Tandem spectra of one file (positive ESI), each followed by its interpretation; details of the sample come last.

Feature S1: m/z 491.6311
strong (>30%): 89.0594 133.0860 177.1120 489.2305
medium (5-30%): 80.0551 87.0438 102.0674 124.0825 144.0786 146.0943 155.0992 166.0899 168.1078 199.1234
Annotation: Fragments with one fitting formula: 89.0594 C4H9O2+, 87.0438 C4H7O2+. Commonly read as 89.0594 (polyethylene glycol unit), though other structures fit. Formula: undetermined. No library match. Retention 3.8 min.

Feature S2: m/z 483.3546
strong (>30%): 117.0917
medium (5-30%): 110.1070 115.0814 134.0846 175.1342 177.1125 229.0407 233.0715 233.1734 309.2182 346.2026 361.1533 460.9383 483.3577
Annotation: Tentatively PPG (8), CC(O)COC(C)COC(C)COC(C)COC(C)COC(C)COC(C)COC(C)CO (C24H50O9, [M+H]+). Class: Organooxygen compounds. Retention 4.4 min.
Ranked candidates for C24H50O9 [M+H]+: PPG (8), CC(O)COC(C)COC(C)COC(C)COC(C)COC(C)COC(C)COC(C)CO: 0.60 | other: 0.40
Peak assignments: 233.1734: C12H25O4+ | 177.1125: C8H17O4+ | 117.0917: C6H13O2+

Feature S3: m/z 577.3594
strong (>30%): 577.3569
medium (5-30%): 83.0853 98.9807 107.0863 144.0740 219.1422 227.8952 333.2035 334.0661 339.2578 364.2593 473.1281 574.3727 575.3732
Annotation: Fragments with one fitting formula: 107.0863 C8H11+, 83.0853 C6H11+. Formula: undetermined. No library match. Retention 5.3 min.

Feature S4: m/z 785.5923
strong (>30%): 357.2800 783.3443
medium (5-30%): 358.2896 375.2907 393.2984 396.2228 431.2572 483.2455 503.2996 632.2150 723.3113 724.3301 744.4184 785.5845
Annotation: Best ion formula, uncertain: C48H81O8+. Retention 5.4 min.
Peak assignments: 785.5845: C48H81O8+ (precursor) | 503.2996: C29H43O7+ | 431.2572: C29H35O3+ | 393.2984: C24H41O4+ | 375.2907: C24H39O3+ | 357.2800: C24H37O2+

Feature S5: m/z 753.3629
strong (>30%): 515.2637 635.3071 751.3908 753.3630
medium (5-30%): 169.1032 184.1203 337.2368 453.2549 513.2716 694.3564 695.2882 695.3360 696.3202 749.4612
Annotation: Best ion formula, uncertain: C36H58NaO15+. This scan alone may not settle the call. Retention 5.8 min.

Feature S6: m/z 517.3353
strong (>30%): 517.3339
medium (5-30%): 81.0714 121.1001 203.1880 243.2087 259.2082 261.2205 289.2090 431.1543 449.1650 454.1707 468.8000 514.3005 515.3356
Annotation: Fragments with one fitting formula: 121.1001 C9H13+. Formula: undetermined. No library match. Retention 5.9 min.

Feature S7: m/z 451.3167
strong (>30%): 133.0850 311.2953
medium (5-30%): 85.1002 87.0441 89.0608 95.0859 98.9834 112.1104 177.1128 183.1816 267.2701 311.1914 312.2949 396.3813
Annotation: Fragments with one fitting formula: 95.0859 C7H11+, 87.0441 C4H7O2+, 85.1002 C6H13+. Ranked ion formulas (unconfirmed): C23H48O6P+ 0.26; C25H43N2O5+ 0.17. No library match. Retention 8.0 min.

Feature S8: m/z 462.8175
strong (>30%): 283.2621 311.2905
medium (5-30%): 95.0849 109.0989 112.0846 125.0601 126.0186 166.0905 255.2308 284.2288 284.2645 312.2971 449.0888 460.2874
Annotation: Fragments with one fitting formula: 126.0186 C5H4NO3+, 125.0601 C7H9O2+, 95.0849 C7H11+. Formula: undetermined. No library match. Retention 8.0 min.

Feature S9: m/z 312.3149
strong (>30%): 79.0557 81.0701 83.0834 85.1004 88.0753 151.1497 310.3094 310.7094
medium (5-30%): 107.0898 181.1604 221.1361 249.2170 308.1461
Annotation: Fragments with one fitting formula: 88.0753 C4H10NO+, 85.1004 C6H13+, 81.0701 C6H9+. Formula: undetermined. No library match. Retention 8.1 min.

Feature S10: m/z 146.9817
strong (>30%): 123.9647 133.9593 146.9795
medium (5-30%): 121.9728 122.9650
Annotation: Reads as inorganic or metal-containing ion. Retention 8.4 min.

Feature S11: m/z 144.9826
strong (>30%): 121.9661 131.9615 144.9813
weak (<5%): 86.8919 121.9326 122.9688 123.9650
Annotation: Reads as inorganic or metal-containing ion. Retention 8.4 min.

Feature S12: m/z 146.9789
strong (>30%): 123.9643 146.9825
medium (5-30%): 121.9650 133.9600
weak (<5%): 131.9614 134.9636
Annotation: Reads as inorganic or metal-containing ion. Retention 8.5 min.

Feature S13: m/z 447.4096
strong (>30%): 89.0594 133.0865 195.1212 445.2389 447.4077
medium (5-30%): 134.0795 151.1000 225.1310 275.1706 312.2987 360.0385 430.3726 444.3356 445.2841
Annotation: Fragments with one fitting formula: 89.0594 C4H9O2+. Commonly read as 89.0594 (polyethylene glycol unit), though other structures fit. Formula: undetermined. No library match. Retention 8.5 min.

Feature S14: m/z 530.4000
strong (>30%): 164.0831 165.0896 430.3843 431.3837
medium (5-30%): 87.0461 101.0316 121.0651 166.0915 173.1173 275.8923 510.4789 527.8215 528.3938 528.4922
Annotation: Fragments with one fitting formula: 173.1173 C9H17O3+, 121.0651 C8H9O+. Formula: undetermined. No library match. Retention 9.2 min.

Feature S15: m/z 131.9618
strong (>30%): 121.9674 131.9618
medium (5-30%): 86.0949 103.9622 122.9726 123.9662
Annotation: Reads as inorganic or metal-containing ion. Retention 9.4 min.

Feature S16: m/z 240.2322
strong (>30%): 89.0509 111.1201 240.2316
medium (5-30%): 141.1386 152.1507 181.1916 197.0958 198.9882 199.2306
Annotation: Best ion formula, uncertain: C15H30NO+. This scan alone may not settle the call. Much of the strong signal is not assigned to this ion. Retention 9.6 min.

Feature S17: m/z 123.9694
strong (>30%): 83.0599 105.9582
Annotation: Reads as inorganic or metal-containing ion. This scan alone may not settle the call. Retention 10.4 min.

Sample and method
Organism or sample type: Homo sapiens
MS platform: maXis
Study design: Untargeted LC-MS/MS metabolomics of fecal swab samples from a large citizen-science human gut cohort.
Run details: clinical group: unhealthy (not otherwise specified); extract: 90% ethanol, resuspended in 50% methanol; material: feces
Project: AmericanGut3K dataset
Keywords: Fecal
